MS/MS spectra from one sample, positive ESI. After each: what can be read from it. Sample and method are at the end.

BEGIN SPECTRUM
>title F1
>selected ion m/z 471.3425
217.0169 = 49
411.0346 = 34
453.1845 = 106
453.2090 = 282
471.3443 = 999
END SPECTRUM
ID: Tentative composition C28H48NaO4+. Another ion of the same compound would help confirm this. It comes off at 2.2 min.

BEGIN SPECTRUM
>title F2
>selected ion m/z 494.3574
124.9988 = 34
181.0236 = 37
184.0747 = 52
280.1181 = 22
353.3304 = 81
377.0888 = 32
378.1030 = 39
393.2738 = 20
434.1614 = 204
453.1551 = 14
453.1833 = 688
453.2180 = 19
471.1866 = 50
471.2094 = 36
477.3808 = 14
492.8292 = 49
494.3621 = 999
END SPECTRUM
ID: Tentative composition C25H53NO6P+. This scan alone may not settle the call. It comes off at 2.2 min.

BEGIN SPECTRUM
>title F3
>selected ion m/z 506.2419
147.0206 = 29
147.0327 = 50 "C2H13O3P2+"
175.0162 = 21
321.0286 = 231 "C11H15O7P2+ loss of C12H27N"
377.0937 = 773 "C15H23O7P2+ loss of C8H19N"
377.1328 = 28
433.1548 = 465 "C19H31O7P2+ loss of C4H11N"
489.2160 = 999 "C23H39O7P2+ loss of NH3"
506.2484 = 166 "C23H42NO7P2+ (precursor)"
END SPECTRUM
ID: Ion C23H42NO7P2+, likely [M+NH4]+ of C23H38O7P2; structure open. It comes off at 2.2 min.
Structure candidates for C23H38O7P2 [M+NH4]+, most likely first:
  CC(C)(C)c1cc(C(C)(C)C)c(OP2OCC3(CO2)COP(=O)(O)OC3)c(C(C)(C)C)c1 (in silico) (0.18)
  other (0.82)

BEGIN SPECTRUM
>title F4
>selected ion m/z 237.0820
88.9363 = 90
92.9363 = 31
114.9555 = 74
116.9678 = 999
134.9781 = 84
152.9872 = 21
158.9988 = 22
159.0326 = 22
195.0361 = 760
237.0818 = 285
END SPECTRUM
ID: Reads as calcium adduct ion (CaC8H21O3S+). It comes off at 2.2 min.

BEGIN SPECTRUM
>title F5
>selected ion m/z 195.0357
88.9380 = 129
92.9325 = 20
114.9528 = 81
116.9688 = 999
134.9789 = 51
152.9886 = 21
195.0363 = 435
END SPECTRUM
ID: Reads as inorganic or metal-containing ion. It comes off at 2.2 min.

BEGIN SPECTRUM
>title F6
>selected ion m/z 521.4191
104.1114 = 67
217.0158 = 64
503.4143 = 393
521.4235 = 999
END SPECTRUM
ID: Tentative composition C32H57O5+. This scan alone may not settle the call. It comes off at 2.3 min.

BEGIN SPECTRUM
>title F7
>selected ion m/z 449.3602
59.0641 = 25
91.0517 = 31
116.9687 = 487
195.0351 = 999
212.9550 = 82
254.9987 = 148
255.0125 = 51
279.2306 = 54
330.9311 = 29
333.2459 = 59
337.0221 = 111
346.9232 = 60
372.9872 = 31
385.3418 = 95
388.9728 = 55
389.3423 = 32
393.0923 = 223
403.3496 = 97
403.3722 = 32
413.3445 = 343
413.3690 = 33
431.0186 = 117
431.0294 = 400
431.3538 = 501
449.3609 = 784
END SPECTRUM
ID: Tentative composition C28H49O4+. This scan alone may not settle the call. It comes off at 2.1 min.

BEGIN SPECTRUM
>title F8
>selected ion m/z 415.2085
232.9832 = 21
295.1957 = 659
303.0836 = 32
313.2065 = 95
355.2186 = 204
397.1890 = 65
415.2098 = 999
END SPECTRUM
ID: The ion is C22H32NaO6+. Another ion of the same compound would help confirm this. It comes off at 2.2 min.

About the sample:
Study organism: Homo sapiens/Rattus norvegicus
Method: QTOF positive mode
Study: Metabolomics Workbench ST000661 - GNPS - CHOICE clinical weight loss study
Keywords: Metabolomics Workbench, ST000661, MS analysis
